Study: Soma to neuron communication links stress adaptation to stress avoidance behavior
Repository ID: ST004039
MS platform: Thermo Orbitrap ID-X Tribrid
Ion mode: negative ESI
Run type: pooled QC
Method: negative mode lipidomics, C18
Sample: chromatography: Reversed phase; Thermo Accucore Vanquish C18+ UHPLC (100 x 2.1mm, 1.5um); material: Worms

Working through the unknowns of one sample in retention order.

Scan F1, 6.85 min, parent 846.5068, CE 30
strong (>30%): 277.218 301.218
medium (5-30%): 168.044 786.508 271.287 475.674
Tentative composition C44H78ClNO10P-. This ion alone may not settle the call. Estimated probability 0.53. The spectrum may be mixed.
Peaks: 301.218 = C20H29O2- | 277.218 = C18H29O2- | 168.044 = C5H11ClNO3-

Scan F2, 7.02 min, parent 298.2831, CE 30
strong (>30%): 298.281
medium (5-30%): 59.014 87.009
Tentative composition C19H37O2-. The selected precursor is its M+1 isotope peak. Estimated probability 0.88. The spectrum may be mixed.

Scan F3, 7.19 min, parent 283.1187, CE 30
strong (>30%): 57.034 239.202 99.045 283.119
Tentative composition C14H19O6-. This scan alone may not settle the call. Estimated probability 0.89. The spectrum may be mixed.
Peaks: 283.119 = C14H19O6- (precursor) | 99.045 = C5H7O2- (C9H12O4 lost) | 57.034 = C3H5O-

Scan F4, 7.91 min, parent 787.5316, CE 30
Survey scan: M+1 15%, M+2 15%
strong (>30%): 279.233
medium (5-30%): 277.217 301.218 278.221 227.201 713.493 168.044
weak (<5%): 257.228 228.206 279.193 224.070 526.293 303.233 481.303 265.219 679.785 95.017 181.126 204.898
A weak lead: PC 32:3, C40H74NO8P, [M+CH3COO]-. The selected precursor is its M+1 isotope peak. Estimated probability 0.60.

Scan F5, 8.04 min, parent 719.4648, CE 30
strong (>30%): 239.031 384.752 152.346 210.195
Tentative composition C41H68O8P-. This scan alone may not settle the call. Much of the strong signal is not assigned to this ion.

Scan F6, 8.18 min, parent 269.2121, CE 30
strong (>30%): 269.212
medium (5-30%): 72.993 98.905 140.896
Tentative composition C16H29O3-. This scan alone may not settle the call. The spectrum may be mixed.

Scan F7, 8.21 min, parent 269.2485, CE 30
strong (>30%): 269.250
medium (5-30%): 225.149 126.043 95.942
Ion formula C17H33O2-; adduct and structure open. Possibly formed in the source. The spectrum may be mixed.

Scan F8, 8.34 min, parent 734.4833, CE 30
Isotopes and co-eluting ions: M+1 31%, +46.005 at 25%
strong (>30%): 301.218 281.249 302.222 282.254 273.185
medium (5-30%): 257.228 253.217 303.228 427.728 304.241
Likely formula C42H71O8P ([M-H]-, ion C42H70O8P-). Class: Glycerophospholipids. The selected precursor is its M+1 isotope peak. Estimated probability 0.93.

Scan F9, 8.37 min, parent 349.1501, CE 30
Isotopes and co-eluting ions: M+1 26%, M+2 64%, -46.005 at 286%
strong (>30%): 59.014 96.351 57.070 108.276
Ion formula C15H25O9-; adduct and structure open. This ion alone may not settle the call.

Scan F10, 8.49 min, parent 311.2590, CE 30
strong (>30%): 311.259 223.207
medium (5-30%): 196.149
Ion formula C19H35O3-; adduct and structure open. This scan alone may not settle the call. Estimated probability 0.96. The spectrum may be mixed.
Peaks: 311.259 = C19H35O3- (precursor) | 223.207 = C15H27O- (C4H8O2 lost)

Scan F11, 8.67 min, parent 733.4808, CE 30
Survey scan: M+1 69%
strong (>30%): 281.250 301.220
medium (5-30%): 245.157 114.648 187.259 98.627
Tentative composition C42H70O8P-. This scan alone may not settle the call.

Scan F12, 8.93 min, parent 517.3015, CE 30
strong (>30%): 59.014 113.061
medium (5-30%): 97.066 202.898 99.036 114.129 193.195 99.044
No confident match or formula. The spectrum may be mixed.

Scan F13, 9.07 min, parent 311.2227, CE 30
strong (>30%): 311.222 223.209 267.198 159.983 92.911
Ion formula C18H31O4-; adduct and structure open. This scan alone may not settle the call. The spectrum may be mixed.

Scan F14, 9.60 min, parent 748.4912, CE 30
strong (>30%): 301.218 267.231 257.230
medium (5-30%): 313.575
Tentative composition C42H71NO8P-. This scan alone may not settle the call.

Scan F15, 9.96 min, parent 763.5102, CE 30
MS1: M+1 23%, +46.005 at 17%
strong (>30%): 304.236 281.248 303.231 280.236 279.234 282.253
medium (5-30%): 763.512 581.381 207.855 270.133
Ion formula C43H73NO8P-; adduct and structure open. The selected precursor is its M+1 isotope peak.
